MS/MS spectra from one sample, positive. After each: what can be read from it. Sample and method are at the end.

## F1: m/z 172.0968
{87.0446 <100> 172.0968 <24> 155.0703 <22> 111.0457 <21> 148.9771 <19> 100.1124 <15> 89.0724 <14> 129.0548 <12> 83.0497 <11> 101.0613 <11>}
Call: Tentative composition C8H14NO3+. A better scan would help confirm this. Estimated probability 0.78. Retention 56 s.
Assigned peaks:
  83.0497: C5H7O+
  87.0446: C4H7O2+
  100.1124: C6H14N+
  129.0548: C6H9O3+
  155.0703: C8H11O3+
  172.0968: C8H14NO3+ (precursor)

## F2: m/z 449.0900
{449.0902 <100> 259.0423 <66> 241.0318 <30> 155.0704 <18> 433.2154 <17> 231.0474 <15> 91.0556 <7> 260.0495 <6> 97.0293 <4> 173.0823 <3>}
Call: [M+Na]+ of C15H22O14; a weak lead is COC(=O)C1OC(OC2(C(=O)OC)OC(C(=O)OC)C(O)C2O)C(O)C(O)C1O or something close to it. Estimated probability 0.51. Retention 54 s.
Assigned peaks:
  97.0293: C5H5O2+
  155.0704: C8H11O3+
  173.0823: C8H13O4+
  231.0474: C7H12NaO7+
  241.0318: C8H10NaO7+
  259.0423: C8H12NaO8+
  449.0902: C15H22NaO14+ (precursor)
Ranked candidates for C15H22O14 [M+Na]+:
  COC(=O)C1OC(OC2(C(=O)OC)OC(C(=O)OC)C(O)C2O)C(O)C(O)C1O (28%)
  COC1C(C(=O)O)OC(OC2C(C(=O)O)OC(O)C(O)C2OC(C)=O)C(O)C1O (in silico) (5%)
  something else (67%)

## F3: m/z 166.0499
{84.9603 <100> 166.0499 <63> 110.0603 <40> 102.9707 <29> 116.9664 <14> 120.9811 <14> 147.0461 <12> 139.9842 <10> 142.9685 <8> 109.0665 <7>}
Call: The ion is C8H8NO3+. A better scan would help confirm this. Some main peaks are unassigned, so the spectrum may be mixed. Retention 77 s.

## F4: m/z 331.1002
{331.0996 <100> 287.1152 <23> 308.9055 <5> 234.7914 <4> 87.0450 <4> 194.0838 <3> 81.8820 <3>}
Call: The ion is C12H20NaO9+. A better scan would help confirm this. Retention 78 s.

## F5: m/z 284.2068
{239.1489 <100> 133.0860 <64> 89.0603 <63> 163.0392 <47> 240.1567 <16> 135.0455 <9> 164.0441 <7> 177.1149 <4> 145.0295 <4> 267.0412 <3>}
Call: Tentatively 3,6,9,12,15-Pentaoxaheptadecan-1-ol, CCOCCOCCOCCOCCOCCO (C12H26O6, [M+NH4]+). Class: Organooxygen compounds. A better scan would help confirm this. Estimated probability 0.50. Retention 60 s.
Assigned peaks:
  89.0603: C4H9O2+
  133.0860: C6H13O3+
  239.1489: C10H23O6+
Ranked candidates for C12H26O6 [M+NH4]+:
  3,6,9,12,15-Pentaoxaheptadecan-1-ol, CCOCCOCCOCCOCCOCCO (50%)
  something else (50%)

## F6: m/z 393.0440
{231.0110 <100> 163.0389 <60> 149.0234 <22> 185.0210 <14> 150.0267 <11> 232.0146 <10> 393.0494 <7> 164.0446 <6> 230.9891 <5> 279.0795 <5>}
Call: Tentatively 2-O-Caffeoylhydroxycitric acid, O=C(O)CC(O)(C(=O)O)C(OC(=O)C=Cc1ccc(O)c(O)c1)C(=O)O (C15H14O11, [M+Na]+). Estimated probability 0.59. Retention 72 s.
Assigned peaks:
  149.0234: C8H5O3+
  163.0389: C9H7O3+
  185.0210: C9H6NaO3+
  231.0110: C6H8NaO8+
Ranked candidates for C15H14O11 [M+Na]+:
  2-O-Caffeoylhydroxycitric acid, O=C(O)CC(O)(C(=O)O)C(OC(=O)C=Cc1ccc(O)c(O)c1)C(=O)O (59%)
  something else (41%)

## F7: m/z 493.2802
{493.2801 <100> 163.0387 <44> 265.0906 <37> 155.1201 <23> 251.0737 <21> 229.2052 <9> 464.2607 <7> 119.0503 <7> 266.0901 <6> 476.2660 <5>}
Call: Tentative composition C28H37N4O4+. A better scan would help confirm this. Estimated probability 0.71. Retention 65 s.
Assigned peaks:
  119.0503: C8H7O+
  163.0387: C9H7O3+
  265.0906: C20H11N+•
  493.2801: C28H37N4O4+ (precursor)
Ranked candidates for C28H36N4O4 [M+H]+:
  O=C1C2c3cc(ccc3OC2c2ccc(O)cc2)C2CC(O)=NCCCN1CCCCNCCCN2 (23%)
  O=C1CC2NCCCCNCCCN(CCCN1)C(=O)C1c3cc2ccc3OC1c1ccc(O)cc1 (5%)
  O=C1CC2NCCCNCCCCN(CCCN1)C(=O)C=Cc1ccc(O)c(c1)Oc1ccc2cc1 (5%)
  O=C1CC2NCCCNCCCCN(CCCN1)C(=O)C1c3c(cccc32)OC1c1ccc(O)cc1 (4%)
  something else (63%)

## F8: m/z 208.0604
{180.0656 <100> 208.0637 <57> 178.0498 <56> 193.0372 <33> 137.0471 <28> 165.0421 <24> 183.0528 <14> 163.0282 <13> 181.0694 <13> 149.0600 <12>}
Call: Neutral losses: CO to 180.0656, CH2O to 178.0498. Candidate ion formulas, none certain: C10H10NO4+, score 0.95. The first would be C10H9NO4 as [M+H]+. Under C10H10NO4+: main product ions: 180.0656 C9H10NO3+, 178.0498 C9H8NO3+, 149.0600 C9H9O2+. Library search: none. Retention 72 s.

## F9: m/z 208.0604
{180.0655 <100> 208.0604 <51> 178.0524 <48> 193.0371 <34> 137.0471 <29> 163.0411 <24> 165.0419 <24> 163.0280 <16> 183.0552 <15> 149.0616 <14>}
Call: Tentative composition C10H10NO4+. Estimated probability 0.64. Retention 66 s.
Assigned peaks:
  137.0471: C7H7NO2+•
  165.0419: C8H7NO3+•
  180.0655: C9H10NO3+
  193.0371: C9H7NO4+•
  208.0604: C10H10NO4+ (precursor)

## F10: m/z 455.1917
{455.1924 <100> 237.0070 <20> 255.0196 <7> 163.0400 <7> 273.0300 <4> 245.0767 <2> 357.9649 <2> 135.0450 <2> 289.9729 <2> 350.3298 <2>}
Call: Tentative composition C22H31O10+. A better scan would help confirm this. Retention 78 s.

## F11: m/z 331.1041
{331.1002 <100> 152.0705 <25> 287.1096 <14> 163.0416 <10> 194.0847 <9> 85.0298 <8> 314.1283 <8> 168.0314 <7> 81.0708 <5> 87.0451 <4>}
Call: By mass alone: 87.0451 C4H7O2+, 81.0708 C6H9+. No confident formula. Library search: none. Retention 60 s.

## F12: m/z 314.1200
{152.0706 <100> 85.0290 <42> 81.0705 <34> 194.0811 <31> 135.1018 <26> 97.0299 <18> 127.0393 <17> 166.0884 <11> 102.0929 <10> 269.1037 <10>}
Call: By mass alone: 135.1018 C6H15O3+, 85.0290 C4H5O2+, 81.0705 C6H9+. Candidate ion formulas, none certain: C18H17FNO3+, score 0.13. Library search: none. Retention 52 s.

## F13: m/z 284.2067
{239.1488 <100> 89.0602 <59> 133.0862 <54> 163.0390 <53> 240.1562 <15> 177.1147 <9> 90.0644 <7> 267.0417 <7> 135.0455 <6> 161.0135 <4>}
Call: Likely formula C12H26O6 ([M+NH4]+, ion C12H30NO6+). Class: Organooxygen compounds. A better scan would help confirm this. Estimated probability 0.87. Retention 66 s.
Assigned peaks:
  89.0602: C4H9O2+
  133.0862: C6H13O3+
  239.1488: C10H23O6+
Ranked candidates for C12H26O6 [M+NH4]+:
  3,6,9,12,15-Pentaoxaheptadecan-1-ol, CCOCCOCCOCCOCCOCCO (44%)
  something else (56%)

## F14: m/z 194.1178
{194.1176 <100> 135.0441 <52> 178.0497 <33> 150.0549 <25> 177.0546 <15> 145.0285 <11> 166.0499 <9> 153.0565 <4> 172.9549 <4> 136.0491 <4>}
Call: Tentative composition C11H16NO2+. Estimated probability 0.52. Retention 57 s.
Assigned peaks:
  135.0441: C8H7O2+
  150.0549: C8H8NO2+
  194.1176: C11H16NO2+ (precursor)

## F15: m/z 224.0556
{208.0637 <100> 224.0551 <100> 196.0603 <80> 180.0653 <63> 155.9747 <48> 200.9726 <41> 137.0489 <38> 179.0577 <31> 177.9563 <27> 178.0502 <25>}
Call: The ion is C10H10NO5+. A better scan would help confirm this. Some main peaks are unassigned, so the spectrum may be mixed. Retention 55 s.

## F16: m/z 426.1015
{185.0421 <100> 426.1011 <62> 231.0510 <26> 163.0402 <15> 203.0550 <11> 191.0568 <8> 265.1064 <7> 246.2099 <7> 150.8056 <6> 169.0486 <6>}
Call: Likely formula C16H21NO11 ([M+Na]+, ion C16H21NNaO11+). Class: Organooxygen compounds. A better scan would help confirm this. Estimated probability 0.84. Retention 74 s.
Assigned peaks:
  163.0402: C9H7O3+
  169.0486: C6H10NaO4+
  185.0421: C6H10NaO5+
  203.0550: C8H11O6+
  231.0510: C9H11O7+
  426.1011: C16H21NNaO11+ (precursor)
Ranked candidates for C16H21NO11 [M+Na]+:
  COc1ccc2c(c1OC)OC(OC1OC(CO)C(O)C(O)C1O)C(=O)N2O (38%)
  COc1ccc2c(c1)OC(O)(C1(O)C(O)OC(CO)C(O)C1O)C(=O)N2OC (4%)
  COc1cc2c(cc1OC)N(O)C(=O)C(OC1OC(CO)C(O)C(O)C1O)O2 (in silico) (3%)
  COc1c(CO)ccc2c1OC(OC1OC(CO)C(O)C(O)C1O)C(=O)N2O (3%)
  something else (52%)

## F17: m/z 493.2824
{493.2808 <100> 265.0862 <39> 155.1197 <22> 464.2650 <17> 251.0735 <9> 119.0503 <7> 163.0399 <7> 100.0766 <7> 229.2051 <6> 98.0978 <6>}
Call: Likely formula C28H36N4O4 ([M+H]+, ion C28H37N4O4+). A better scan would help confirm this. Estimated probability 0.78. Retention 75 s.
Assigned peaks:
  100.0766: C5H10NO+
  119.0503: C8H7O+
  163.0399: C9H7O3+
  265.0862: C17H13O3+
  493.2808: C28H37N4O4+ (precursor)
Ranked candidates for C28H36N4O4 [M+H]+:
  O=C1C2c3cc(ccc3OC2c2ccc(O)cc2)C2CC(O)=NCCCN1CCCCNCCCN2 (27%)
  O=C1CC2NCCCCNCCCN(CCCN1)C(=O)C1c3cc2ccc3OC1c1ccc(O)cc1 (6%)
  O=C1CC2NCCCNCCCCN(CCCN1)C(=O)C=Cc1ccc(O)c(c1)Oc1ccc2cc1 (6%)
  O=C1CC2NCCCNCCCCN(CCCN1)C(=O)C1c3c(cccc32)OC1c1ccc(O)cc1 (5%)
  something else (56%)

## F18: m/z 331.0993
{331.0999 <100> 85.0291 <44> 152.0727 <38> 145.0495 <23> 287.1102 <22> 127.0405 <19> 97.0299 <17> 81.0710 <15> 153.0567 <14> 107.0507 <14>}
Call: The ion is C12H20NaO9+. Another ion of the same compound would help confirm this. Retention 54 s.

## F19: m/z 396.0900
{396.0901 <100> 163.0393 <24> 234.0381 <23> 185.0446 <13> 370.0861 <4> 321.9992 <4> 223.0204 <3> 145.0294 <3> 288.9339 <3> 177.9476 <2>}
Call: [M+Na]+ of C15H19NO10; a weak lead is DIMBOA + O-Hex, COc1ccc2c(c1)OC(OC1OC(CO)C(O)C(O)C1O)C(=O)N2O or something close to it. A better scan would help confirm this. Estimated probability 0.63. Retention 72 s.
Assigned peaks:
  145.0294: C9H5O2+
  163.0393: C9H7O3+
  185.0446: C8H9O5+
  234.0381: C9H9NNaO5+
  370.0861: C14H19NaO10+•
  396.0901: C15H19NNaO10+ (precursor)
Ranked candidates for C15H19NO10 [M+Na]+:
  DIMBOA + O-Hex, COc1ccc2c(c1)OC(OC1OC(CO)C(O)C(O)C1O)C(=O)N2O (63%)
  COc1ccc2c(c1)OC(O)C(=O)N2OC1OC(CO)C(O)C(O)C1O (3%)
  something else (34%)

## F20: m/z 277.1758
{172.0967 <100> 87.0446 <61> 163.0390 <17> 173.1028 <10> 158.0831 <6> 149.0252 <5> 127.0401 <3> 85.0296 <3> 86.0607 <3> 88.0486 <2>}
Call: Tentative composition C12H25N2O5+. Estimated probability 0.90. Retention 60 s.
Assigned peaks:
  87.0446: C4H7O2+
  172.0967: C8H14NO3+

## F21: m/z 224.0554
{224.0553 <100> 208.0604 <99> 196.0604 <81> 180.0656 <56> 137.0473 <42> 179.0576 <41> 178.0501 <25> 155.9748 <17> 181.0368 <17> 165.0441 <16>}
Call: Tentative composition C10H10NO5+. Estimated probability 0.85. Retention 67 s.
Assigned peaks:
  137.0473: C7H7NO2+•
  178.0501: C9H8NO3+
  179.0576: C9H9NO3+•
  180.0656: C9H10NO3+
  181.0368: C8H7NO4+•
  196.0604: C9H10NO4+
  224.0553: C10H10NO5+ (precursor)

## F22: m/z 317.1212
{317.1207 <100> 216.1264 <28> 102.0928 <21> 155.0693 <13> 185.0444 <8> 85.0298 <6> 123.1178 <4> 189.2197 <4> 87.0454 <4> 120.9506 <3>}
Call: Likely formula C12H22O8 ([M+Na]+, ion C12H22NaO8+). Retention 75 s.

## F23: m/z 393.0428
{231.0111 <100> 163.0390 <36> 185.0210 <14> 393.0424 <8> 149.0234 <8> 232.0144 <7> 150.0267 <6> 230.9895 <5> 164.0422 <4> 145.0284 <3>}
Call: Tentatively 2-O-Caffeoylhydroxycitric acid, O=C(O)CC(O)(C(=O)O)C(OC(=O)C=Cc1ccc(O)c(O)c1)C(=O)O (C15H14O11, [M+Na]+). Estimated probability 0.59. Retention 78 s.
Assigned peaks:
  149.0234: C8H5O3+
  163.0390: C9H7O3+
  185.0210: C9H6NaO3+
  231.0111: C6H8NaO8+
  393.0424: C15H14NaO11+ (precursor)
Ranked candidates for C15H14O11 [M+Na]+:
  2-O-Caffeoylhydroxycitric acid, O=C(O)CC(O)(C(=O)O)C(OC(=O)C=Cc1ccc(O)c(O)c1)C(=O)O (59%)
  something else (41%)

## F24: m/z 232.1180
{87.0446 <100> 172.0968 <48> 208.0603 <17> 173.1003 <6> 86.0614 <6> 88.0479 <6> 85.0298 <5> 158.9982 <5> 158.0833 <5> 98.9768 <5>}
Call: Tentative composition C10H18NO5+. Another ion of the same compound would help confirm this. Estimated probability 0.73. Retention 77 s.
Assigned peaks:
  87.0446: C4H7O2+
  172.0968: C8H14NO3+

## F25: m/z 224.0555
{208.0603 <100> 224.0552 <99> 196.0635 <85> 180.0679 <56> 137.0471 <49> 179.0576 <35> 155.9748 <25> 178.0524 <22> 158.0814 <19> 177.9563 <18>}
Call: The ion is C10H10NO5+. A better scan would help confirm this. Retention 61 s.

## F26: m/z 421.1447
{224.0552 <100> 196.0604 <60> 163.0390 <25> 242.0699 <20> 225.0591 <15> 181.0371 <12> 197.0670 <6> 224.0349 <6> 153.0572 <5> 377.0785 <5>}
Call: [M+NH4]+ of C16H21NO11; probably COc1ccc2c(c1OC)OC(OC1OC(CO)C(O)C(O)C1O)C(=O)N2O or a near isomer. Class: Organooxygen compounds. Estimated probability 0.71. Retention 68 s.
Assigned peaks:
  163.0390: C9H7O3+
  181.0371: C8H7NO4+•
  196.0604: C9H10NO4+
  197.0670: C6H13O7+
  224.0552: C10H10NO5+
  242.0699: C13H10N2O3+•
Ranked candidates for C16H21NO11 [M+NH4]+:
  COc1ccc2c(c1OC)OC(OC1OC(CO)C(O)C(O)C1O)C(=O)N2O (71%)
  something else (29%)

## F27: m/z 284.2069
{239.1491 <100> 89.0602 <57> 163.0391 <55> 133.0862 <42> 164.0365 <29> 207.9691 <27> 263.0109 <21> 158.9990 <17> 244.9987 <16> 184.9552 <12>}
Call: Likely formula C12H26O6 ([M+NH4]+, ion C12H30NO6+). Class: Organooxygen compounds. A better scan would help confirm this. Estimated probability 0.86. Retention 54 s.
Assigned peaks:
  89.0602: C4H9O2+
  133.0862: C6H13O3+
  239.1491: C10H23O6+
Ranked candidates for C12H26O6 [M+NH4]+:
  3,6,9,12,15-Pentaoxaheptadecan-1-ol, CCOCCOCCOCCOCCOCCO (49%)
  something else (51%)

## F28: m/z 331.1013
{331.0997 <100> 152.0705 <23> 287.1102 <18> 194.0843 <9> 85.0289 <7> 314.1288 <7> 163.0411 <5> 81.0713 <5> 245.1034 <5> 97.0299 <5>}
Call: Tentative composition C12H20NaO9+. Retention 66 s.

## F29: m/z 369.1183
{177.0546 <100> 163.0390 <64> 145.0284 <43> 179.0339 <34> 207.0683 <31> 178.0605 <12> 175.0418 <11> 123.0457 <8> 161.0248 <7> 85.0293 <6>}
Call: [M+H]+ of C17H20O9; probably 3-O-Feruloylquinic acid, COc1cc(C=CC(=O)OC2CC(O)(C(=O)O)CC(O)C2O)ccc1O or a near isomer. Estimated probability 0.80. Retention 75 s.
Assigned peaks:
  85.0293: C4H5O2+
  145.0284: C9H5O2+
  163.0390: C9H7O3+
  177.0546: C10H9O3+
  179.0339: C9H7O4+
Ranked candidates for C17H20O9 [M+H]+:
  4-Feruloylquinic acid, COc1cc(C=CC(=O)OC2C(O)CC(O)(C(=O)O)CC2O)ccc1O (9%)
  3-O-Feruloylquinic acid, COc1cc(C=CC(=O)OC2CC(O)(C(=O)O)CC(O)C2O)ccc1O (8%)
  COc1ccc(C=CC(=O)OC2C(O)CC(O)(C(=O)O)CC2O)cc1O (3%)
  something else (80%)

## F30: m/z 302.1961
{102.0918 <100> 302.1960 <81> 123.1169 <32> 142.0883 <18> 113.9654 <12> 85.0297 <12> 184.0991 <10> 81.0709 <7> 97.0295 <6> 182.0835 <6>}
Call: Tentative composition C15H28NO5+. A better scan would help confirm this. Estimated probability 0.82. Retention 55 s.
Assigned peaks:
  81.0709: C6H9+
  97.0295: C5H5O2+
  102.0918: C5H12NO+
  123.1169: C9H15+
  302.1960: C15H28NO5+ (precursor)
Ranked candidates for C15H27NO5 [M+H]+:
  CC1(C)CC(OC(=O)CCC(=O)O)CC(C)(C)N1CCO (9%)
  CCON1C(C)(C)CC(OC(=O)CCC(=O)O)CC1(C)C (3%)
  something else (88%)

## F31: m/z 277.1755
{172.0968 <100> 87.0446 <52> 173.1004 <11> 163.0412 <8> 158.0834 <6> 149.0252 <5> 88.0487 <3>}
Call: Tentative composition C12H25N2O5+. Estimated probability 0.90. Retention 73 s.
Assigned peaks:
  87.0446: C4H7O2+
  172.0968: C8H14NO3+

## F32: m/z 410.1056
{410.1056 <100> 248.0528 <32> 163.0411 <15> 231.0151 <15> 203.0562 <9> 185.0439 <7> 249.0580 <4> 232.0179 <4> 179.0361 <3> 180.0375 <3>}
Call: Tentative composition C16H21NNaO10+. Estimated probability 0.66. Retention 61 s.
Assigned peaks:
  185.0439: C8H9O5+
  203.0562: C8H11O6+
  231.0151: C8H7O8+
  248.0528: C10H11NNaO5+
  410.1056: C16H21NNaO10+ (precursor)

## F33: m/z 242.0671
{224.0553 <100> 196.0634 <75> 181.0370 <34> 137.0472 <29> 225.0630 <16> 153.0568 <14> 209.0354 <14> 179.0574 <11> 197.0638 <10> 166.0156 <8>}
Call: Tentative composition C10H12NO6+. Possibly formed in the source. Estimated probability 0.89. Retention 62 s.
Assigned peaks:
  137.0472: C7H7NO2+•
  179.0574: C9H9NO3+•
  181.0370: C8H7NO4+•
  224.0553: C10H10NO5+
  225.0630: C10H11NO5+•

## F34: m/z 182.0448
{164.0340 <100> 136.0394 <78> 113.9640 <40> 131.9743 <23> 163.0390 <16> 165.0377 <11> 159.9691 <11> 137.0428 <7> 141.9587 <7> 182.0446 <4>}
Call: Likely DIBOA, O=C1C(O)Oc2ccccc2N1O (C8H7NO4, [M+H]+). Estimated probability 0.75. Retention 56 s.
Assigned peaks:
  136.0394: C7H6NO2+
  164.0340: C8H6NO3+
  182.0446: C8H8NO4+ (precursor)
Ranked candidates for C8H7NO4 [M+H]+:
  DIBOA, O=C1C(O)Oc2ccccc2N1O (75%)
  O=C1Nc2ccc(O)cc2OC1O (4%)
  something else (21%)

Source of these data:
Sample origin: Zea mays
MS platform: Q-Exactive
This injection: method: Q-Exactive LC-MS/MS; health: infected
Project: 3D-Maize I
Repository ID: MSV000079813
